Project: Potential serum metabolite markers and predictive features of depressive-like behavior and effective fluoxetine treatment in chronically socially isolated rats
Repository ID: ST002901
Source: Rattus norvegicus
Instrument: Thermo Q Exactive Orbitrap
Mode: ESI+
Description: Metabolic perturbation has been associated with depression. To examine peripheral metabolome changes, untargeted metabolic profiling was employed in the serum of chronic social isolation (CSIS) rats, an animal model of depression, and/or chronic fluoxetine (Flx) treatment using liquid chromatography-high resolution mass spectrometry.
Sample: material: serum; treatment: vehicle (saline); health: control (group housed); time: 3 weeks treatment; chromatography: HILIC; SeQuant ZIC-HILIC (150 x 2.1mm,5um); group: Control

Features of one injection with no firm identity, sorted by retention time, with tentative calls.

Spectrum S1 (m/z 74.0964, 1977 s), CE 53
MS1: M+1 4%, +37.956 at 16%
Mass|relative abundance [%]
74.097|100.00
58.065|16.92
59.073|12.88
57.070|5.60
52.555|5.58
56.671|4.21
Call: The ion is C4H12N+. Likely class: Organonitrogen compounds.
Annotated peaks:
- 74.097 C4H12N+ precursor
- 58.065 C3H8N+ loss of CH4
- 57.070 C4H9+ loss of NH3
Structure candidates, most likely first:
- Tetramethylammonium, C[N+](C)(C)C as [M]+: 0.30
- N,N-Dimethylethylamine, CCN(C)C as [M+H]+: 0.09
- other: 0.61

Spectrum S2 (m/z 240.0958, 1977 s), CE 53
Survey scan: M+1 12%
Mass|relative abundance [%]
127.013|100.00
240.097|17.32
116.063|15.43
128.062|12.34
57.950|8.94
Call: The ion is C13H17ClNO+. What was isolated is the M+2 isotope of that ion.

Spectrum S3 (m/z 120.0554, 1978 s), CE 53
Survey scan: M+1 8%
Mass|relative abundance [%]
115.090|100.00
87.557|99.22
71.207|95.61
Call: Tentative composition C6H6N3+. This ion alone may not settle the call. Much of the strong signal is not assigned to this ion.

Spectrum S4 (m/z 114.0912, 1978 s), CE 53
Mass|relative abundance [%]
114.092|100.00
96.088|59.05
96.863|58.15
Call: Tentative composition C6H12NO+. This scan alone may not settle the call. The spectrum may be mixed.

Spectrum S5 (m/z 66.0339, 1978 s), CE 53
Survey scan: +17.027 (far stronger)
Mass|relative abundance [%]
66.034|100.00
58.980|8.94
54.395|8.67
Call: Tentative composition C4H4N+. This ion alone may not settle the call.

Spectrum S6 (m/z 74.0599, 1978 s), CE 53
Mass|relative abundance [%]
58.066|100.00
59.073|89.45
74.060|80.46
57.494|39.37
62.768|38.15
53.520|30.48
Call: The ion is C3H8NO+. The spectrum may be mixed.
